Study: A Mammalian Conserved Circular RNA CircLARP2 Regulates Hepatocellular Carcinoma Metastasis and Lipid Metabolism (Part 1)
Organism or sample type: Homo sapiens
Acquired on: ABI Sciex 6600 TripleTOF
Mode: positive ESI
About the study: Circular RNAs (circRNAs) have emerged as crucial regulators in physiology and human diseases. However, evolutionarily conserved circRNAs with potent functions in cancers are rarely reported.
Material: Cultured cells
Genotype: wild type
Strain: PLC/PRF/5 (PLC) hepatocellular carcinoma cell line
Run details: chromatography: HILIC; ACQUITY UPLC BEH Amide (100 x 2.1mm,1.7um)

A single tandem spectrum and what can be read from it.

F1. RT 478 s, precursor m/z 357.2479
357.2476 100% (C17H33N4O4+ (precursor))
72.0820 50% (C4H10N+)
84.0779 33%
70.0610 16%
70.0693 16%
72.0760 16%
142.0843 16%
229.1553 16% (C11H21N2O3+)
97.0270 8%
115.0373 8%
-> Best ion formula, uncertain: C17H33N4O4+. The call may need more than this one scan.
